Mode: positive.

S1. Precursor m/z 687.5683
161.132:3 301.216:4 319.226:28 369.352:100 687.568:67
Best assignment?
Best ion formula, uncertain: C45H76NaO3+. The call may need more than this one scan. (p = 0.51). Eluted at 9.4 min.

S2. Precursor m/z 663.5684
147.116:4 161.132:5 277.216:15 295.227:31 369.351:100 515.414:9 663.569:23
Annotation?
Likely formula C45H74O3 ([M+H]+, ion C45H75O3+). Likely class: Steroids and steroid derivatives. (p = 0.99). Eluted at 9.5 min.
Assigned peaks: 161.132 C12H17+; 277.216 C18H29O2+; 295.227 C18H31O3+; 369.351 C27H45+; 663.569 precursor
Ranked candidates for C45H74O3 [M+H]+: CCCCCc1oc(CCCCCCC(=O)OC2CCC3(C)C(=CCC4C3CCC3(C)C(C(C)CCCC(C)C)CCC43)C2)c(C)c1C (14%); something else (86%)

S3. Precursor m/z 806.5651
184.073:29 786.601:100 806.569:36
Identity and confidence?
Ion formula C46H81NO8P+; adduct and structure open. A better scan would help confirm this. Some main peaks are unassigned, so the spectrum may be mixed. Eluted at 9.6 min.

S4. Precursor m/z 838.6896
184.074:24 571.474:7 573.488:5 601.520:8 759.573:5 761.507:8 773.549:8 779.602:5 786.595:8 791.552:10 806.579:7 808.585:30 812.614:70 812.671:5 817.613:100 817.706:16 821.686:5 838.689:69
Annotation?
Best ion formula, uncertain: C53H92NO6+. Some main peaks are unassigned, so the spectrum may be mixed. Eluted at 9.6 min.

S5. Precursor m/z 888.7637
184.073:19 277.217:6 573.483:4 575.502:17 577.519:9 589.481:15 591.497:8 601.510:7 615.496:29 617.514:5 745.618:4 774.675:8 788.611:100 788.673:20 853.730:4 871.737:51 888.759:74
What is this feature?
Ion formula C55H102NO7+; adduct and structure open. A better scan would help confirm this. (p = 0.93). Eluted at 9.5 min.
Assigned peaks: 184.073 C9H12O4+•; 277.217 C18H29O2+; 575.502 C37H67O4+; 577.519 C37H69O4+; 589.481 C37H65O5+; 591.497 C37H67O5+; 615.496 C39H67O5+; 617.514 C39H69O5+; 774.675 C52H88NO3+; 788.673 C49H90NO6+; 853.730 C55H97O6+; 871.737 C55H99O7+; 888.759 precursor

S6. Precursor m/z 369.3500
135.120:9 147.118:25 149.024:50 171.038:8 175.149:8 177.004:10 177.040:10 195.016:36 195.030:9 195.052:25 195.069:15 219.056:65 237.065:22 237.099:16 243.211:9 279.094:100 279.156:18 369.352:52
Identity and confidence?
Ion formula C27H45+; adduct and structure open. A better scan would help confirm this. Some main peaks are unassigned, so the spectrum may be mixed. Eluted at 9.6 min.

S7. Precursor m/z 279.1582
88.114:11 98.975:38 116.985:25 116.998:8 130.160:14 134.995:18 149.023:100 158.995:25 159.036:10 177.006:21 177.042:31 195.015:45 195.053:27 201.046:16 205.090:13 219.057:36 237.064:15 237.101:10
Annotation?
Likely formula C16H22O4 ([M+H]+, ion C16H23O4+). Some main peaks are unassigned, so the spectrum may be mixed. Eluted at 9.6 min.

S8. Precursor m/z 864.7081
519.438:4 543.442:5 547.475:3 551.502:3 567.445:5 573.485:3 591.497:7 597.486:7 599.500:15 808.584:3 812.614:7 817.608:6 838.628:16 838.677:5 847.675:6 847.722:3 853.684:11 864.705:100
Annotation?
Best ion formula, uncertain: C55H94NO6+. (p = 0.76). Eluted at 9.6 min.
Assigned peaks: 519.438 C33H59O4+; 543.442 C35H59O4+; 547.475 C35H63O4+; 551.502 C35H67O4+; 567.445 C37H59O4+; 573.485 C37H65O4+; 591.497 C37H67O5+; 597.486 C39H65O4+; 599.500 C39H67O4+; 864.705 precursor

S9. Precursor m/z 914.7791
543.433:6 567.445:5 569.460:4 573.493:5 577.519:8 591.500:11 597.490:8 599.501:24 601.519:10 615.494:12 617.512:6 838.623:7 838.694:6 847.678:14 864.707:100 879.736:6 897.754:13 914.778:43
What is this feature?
Best ion formula, uncertain: C57H104NO7+. A better scan would help confirm this. Eluted at 9.6 min.

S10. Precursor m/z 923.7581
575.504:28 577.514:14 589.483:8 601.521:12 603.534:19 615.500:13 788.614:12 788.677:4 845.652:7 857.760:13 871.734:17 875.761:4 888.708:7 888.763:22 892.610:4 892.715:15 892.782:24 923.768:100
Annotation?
Neutral losses: CH5N to 892.715, CH4S to 875.761. Eluted at 9.5 min.

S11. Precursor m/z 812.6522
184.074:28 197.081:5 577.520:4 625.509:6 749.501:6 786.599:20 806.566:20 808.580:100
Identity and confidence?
Best ion formula, uncertain: C47H91NO7P+. Some main peaks are unassigned, so the spectrum may be mixed. Eluted at 9.6 min.

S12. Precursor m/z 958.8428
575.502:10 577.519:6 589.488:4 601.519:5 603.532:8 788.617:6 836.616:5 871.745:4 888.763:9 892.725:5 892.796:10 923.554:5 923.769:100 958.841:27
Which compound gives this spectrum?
Best ion formula, uncertain: C60H112NO7+. Some main peaks are unassigned, so the spectrum may be mixed. Eluted at 9.5 min.

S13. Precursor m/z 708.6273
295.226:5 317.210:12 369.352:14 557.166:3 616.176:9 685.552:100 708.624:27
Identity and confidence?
Likely formula C47H78O3 ([M+NH4]+, ion C47H82NO3+). Some main peaks are unassigned, so the spectrum may be mixed. Eluted at 9.5 min.

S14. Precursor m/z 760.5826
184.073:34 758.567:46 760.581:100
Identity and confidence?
Ion formula C42H83NO8P+; adduct and structure open. Eluted at 9.6 min.

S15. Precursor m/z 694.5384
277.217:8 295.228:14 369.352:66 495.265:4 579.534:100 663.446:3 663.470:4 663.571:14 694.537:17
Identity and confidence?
Best ion formula, uncertain: C37H77NO8P+. A better scan would help confirm this. Eluted at 9.5 min.

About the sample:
Organism or sample type: Mus musculus
Run details: treatment: maternal control diet, no BPA; material: plasma; time: 10 months
Title: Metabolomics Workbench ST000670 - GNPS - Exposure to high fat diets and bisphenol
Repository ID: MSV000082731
